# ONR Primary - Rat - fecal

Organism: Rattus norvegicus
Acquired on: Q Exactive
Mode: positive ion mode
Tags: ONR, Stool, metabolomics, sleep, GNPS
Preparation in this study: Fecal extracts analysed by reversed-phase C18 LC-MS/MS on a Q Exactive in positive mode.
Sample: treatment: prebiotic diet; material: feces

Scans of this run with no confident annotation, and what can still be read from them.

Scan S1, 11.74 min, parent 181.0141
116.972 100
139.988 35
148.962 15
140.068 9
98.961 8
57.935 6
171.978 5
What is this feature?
Reads as inorganic or metal-containing ion. Estimated probability 0.80.

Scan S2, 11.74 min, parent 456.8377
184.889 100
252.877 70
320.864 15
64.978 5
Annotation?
Reads as inorganic or metal-containing ion. Estimated probability 0.80.

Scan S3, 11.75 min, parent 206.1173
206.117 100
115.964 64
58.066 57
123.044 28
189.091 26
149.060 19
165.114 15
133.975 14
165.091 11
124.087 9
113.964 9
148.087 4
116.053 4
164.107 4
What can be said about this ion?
Losses from the precursor: NH3 to 189.091. Composition C12H16NO2+; not identified further. Estimated probability 0.99.

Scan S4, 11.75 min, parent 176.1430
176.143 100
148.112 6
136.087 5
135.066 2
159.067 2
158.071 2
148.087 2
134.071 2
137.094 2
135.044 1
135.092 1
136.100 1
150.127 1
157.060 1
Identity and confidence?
Losses from the precursor: C2H4 to 148.112. Ion formula probably C12H18N+. A better scan would help confirm this.

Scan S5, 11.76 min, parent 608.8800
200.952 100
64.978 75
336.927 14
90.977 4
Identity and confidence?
Reads as inorganic or metal-containing ion. Estimated probability 0.80.

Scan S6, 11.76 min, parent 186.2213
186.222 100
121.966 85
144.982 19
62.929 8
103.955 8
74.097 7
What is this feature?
Ion formula probably C12H28N+. Some main peaks are unassigned, so the spectrum may be mixed.

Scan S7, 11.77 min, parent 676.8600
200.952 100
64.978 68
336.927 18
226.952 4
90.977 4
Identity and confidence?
Reads as inorganic or metal-containing ion. Estimated probability 0.80.

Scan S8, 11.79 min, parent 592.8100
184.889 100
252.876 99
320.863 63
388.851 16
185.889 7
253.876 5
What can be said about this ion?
Reads as inorganic or metal-containing ion. Estimated probability 0.80.

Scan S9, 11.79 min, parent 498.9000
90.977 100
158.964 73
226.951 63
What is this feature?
Probably not a sample metabolite as such: salt cluster ion, C7H3O10F6Na6+. Estimated probability 0.96.

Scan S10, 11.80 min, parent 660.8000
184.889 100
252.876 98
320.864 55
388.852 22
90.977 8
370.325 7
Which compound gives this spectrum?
Reads as inorganic or metal-containing ion. Estimated probability 0.80.

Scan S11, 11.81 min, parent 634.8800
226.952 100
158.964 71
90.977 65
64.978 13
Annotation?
Reads as inorganic or metal-containing ion. Estimated probability 0.80.

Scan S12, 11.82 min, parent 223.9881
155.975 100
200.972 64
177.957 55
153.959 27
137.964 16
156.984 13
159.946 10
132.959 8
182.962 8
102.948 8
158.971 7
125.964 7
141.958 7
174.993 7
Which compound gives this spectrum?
Reads as inorganic or metal-containing ion. Estimated probability 0.80.

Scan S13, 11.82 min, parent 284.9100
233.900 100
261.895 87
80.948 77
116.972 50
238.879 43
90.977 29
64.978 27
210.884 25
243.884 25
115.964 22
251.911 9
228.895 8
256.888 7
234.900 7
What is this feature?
Reads as inorganic or metal-containing ion. Estimated probability 0.80.

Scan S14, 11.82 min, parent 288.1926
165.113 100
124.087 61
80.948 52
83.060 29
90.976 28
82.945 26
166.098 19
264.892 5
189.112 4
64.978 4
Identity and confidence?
Ion formula probably C14H22N7+. Another ion of the same compound would help confirm this. Estimated probability 0.57.

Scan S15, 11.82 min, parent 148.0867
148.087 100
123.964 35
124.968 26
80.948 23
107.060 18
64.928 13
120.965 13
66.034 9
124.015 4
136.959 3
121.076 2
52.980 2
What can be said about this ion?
Ion formula probably C8H10N3+.

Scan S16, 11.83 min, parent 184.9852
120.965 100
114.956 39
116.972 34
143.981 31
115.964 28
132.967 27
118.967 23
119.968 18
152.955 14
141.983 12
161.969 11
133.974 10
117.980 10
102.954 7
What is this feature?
Reads as inorganic or metal-containing ion. Estimated probability 0.80.

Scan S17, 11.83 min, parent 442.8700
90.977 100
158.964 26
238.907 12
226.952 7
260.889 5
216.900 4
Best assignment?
Reads as inorganic or metal-containing ion. Estimated probability 0.80.

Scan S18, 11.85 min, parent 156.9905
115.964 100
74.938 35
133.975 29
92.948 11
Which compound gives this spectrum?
Reads as inorganic or metal-containing ion. Estimated probability 0.80.

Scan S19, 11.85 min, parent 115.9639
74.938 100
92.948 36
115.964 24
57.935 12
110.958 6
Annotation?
Reads as inorganic or metal-containing ion. Estimated probability 0.80.

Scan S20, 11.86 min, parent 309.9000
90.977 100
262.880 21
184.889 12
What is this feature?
Reads as inorganic or metal-containing ion. Estimated probability 0.80.

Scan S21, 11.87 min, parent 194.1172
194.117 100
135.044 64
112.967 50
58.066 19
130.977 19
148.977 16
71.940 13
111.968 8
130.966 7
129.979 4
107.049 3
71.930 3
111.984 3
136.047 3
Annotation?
Losses from the precursor: C3H9N to 135.044. Likely formula C11H16NO2 ([M]+, ion C11H16NO2+).

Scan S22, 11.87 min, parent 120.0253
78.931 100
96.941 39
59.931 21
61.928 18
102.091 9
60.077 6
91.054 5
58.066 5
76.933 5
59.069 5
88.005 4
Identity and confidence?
Reads as inorganic or metal-containing ion. Estimated probability 0.80.

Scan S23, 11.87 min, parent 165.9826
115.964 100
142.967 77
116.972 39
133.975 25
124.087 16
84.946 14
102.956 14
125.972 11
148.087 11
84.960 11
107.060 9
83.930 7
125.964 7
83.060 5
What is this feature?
Reads as inorganic or metal-containing ion. Estimated probability 0.80.

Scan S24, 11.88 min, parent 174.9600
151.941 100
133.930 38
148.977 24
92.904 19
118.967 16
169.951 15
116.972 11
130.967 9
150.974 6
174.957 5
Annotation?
Reads as inorganic or metal-containing ion. Estimated probability 0.80.

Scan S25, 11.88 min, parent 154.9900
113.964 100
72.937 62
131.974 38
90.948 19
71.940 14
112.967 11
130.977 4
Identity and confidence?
Reads as inorganic or metal-containing ion. Estimated probability 0.80.

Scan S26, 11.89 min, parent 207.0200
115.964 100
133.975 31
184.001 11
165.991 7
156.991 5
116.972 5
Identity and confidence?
Reads as inorganic or metal-containing ion. A better scan would help confirm this. Estimated probability 0.77.

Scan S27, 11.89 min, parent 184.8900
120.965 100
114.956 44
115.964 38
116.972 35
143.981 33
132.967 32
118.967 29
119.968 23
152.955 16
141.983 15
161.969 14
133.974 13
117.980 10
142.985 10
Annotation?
Reads as inorganic or metal-containing ion. Estimated probability 0.80.

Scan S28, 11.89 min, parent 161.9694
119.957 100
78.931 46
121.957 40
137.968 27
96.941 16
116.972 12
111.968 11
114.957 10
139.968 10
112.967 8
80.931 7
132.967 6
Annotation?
Reads as inorganic or metal-containing ion. Estimated probability 0.80.

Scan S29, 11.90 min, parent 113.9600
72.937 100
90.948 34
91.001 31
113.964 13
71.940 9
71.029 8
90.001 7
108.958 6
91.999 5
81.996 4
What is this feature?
Reads as inorganic or metal-containing ion. A better scan would help confirm this. Estimated probability 0.78.
